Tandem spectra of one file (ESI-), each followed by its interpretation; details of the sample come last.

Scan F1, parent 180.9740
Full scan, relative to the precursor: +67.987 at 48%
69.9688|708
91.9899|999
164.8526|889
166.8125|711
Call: Reads as inorganic or metal-containing ion. (p = 0.65). Retention 13.9 min. Collision energy 53.

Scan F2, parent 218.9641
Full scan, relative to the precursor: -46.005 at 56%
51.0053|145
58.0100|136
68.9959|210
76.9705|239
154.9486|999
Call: Tentative composition C3H7O7S2-. This scan alone may not settle the call. (p = 0.77). Retention 14.2 min. Collision energy 53.
Fragment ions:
  76.9705: CHO2S- loss of C2H6O5S
  154.9486: C2H3O4S2- loss of CH2O2 + H2O

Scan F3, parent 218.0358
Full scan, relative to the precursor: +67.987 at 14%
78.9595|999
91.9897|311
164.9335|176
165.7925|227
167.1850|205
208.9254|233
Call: Reads as inorganic or metal-containing ion. (p = 0.65). Retention 14.7 min. Collision energy 53.

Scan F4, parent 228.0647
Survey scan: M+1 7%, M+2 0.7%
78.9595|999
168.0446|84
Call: Likely Phosphocholine, C[N+](C)(C)CCOP(=O)([O-])O (C5H14NO4P, [M+HCOO]-). This scan alone may not settle the call. (p = 0.82). Retention 14.9 min. Collision energy 53.
Fragment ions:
  78.9595: O3P- metaphosphate
Chance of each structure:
  82% Phosphocholine, C[N+](C)(C)CCOP(=O)([O-])O as [M+HCOO]-
  3% Demanyl phosphate, CN(C)CCOP(=O)(O)O as [M+CH3COO]-
  15% other

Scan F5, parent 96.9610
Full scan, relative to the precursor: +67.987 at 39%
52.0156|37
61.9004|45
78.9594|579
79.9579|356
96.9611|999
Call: Reads as inorganic or metal-containing ion. (p = 0.65). Retention 16.8 min. Collision energy 53.

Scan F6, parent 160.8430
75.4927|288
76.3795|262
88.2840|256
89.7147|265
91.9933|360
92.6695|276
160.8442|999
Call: Reads as inorganic or metal-containing ion. This scan alone may not settle the call. (p = 0.77). Retention 14.3 min. Collision energy 53.

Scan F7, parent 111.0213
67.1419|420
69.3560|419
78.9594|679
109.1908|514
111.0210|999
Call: Reads as inorganic or metal-containing ion. This scan alone may not settle the call. (p = 0.78). Retention 15.9 min. Collision energy 53.

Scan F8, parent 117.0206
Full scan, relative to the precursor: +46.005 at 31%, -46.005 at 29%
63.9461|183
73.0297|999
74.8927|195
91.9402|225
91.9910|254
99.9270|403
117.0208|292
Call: Precursor loses CO2 to 73.0297. Fragments with one fitting formula: 73.0297 C3H5O2-. Formula: undetermined. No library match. Retention 19.9 min. Collision energy 53.

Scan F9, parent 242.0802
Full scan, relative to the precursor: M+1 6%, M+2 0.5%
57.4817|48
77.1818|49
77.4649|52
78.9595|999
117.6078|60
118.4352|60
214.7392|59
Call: C7H17NO6P-; most likely C7H18NO6P as [M-H]-. No structure assigned. Class: Organic phosphoric acids and derivatives. This scan alone may not settle the call. (p = 0.93). Retention 13.5 min. Collision energy 53.
Fragment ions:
  78.9595: O3P- loss of C7H17NO3
Chance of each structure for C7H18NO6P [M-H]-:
  30% CN(C)CCOP(=O)(O)OCC(O)CO
  70% other

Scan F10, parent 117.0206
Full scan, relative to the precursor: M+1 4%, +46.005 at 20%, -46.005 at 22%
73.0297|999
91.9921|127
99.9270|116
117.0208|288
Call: Tentative composition C5HN4-. Another ion of the same compound would help confirm this. Retention 14.4 min. Collision energy 53.

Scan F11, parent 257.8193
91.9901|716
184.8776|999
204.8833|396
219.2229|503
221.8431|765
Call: Reads as inorganic or metal-containing ion. (p = 0.65). Retention 17.9 min. Collision energy 53.

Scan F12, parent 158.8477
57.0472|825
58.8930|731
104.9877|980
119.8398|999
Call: Reads as inorganic or metal-containing ion. (p = 0.65) The spectrum may be mixed. Retention 17.4 min. Collision energy 53.

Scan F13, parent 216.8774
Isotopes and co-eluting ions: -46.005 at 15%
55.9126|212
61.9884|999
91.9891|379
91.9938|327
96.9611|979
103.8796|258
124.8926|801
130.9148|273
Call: Reads as inorganic or metal-containing ion. This scan alone may not settle the call. (p = 0.78). Retention 15.5 min. Collision energy 53.

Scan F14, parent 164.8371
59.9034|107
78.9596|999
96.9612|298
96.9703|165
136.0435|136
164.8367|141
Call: Reads as inorganic or metal-containing ion. (p = 0.65) The spectrum may be mixed. Retention 14.4 min. Collision energy 53.

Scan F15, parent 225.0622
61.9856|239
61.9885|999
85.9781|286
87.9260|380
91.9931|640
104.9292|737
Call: Tentative composition C7H13O8-. Another ion of the same compound would help confirm this. Some main peaks are unassigned, so the spectrum may be mixed. Retention 20.2 min. Collision energy 53.

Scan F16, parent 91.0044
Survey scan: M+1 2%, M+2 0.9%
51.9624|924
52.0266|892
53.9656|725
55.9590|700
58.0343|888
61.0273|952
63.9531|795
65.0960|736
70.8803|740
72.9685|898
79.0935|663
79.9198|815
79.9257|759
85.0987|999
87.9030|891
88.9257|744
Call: Reads as inorganic or metal-containing ion. (p = 0.65). Retention 13.3 min. Collision energy 53.

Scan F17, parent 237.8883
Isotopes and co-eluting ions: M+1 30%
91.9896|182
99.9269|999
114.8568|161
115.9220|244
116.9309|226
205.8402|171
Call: Reads as inorganic or metal-containing ion. (p = 0.80). Retention 15.2 min. Collision energy 53.

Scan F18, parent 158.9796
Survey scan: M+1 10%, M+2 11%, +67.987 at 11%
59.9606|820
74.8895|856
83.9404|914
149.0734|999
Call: Reads as inorganic or metal-containing ion. (p = 0.65). Retention 16.8 min. Collision energy 53.

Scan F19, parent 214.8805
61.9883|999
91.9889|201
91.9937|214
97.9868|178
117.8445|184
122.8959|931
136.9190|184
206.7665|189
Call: Reads as inorganic or metal-containing ion. This scan alone may not settle the call. (p = 0.73). Retention 14.4 min. Collision energy 53.

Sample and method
Acquired on: Thermo Q Exactive Orbitrap
Run type: pooled QC
Sample metadata: treatment group: Quality Control; material: Duodenum; sample source: Quality Control; chromatography: HILIC; Merck SeQuant ZIC-HILIC (150 x 2.1 mm, 5 µm)
Study: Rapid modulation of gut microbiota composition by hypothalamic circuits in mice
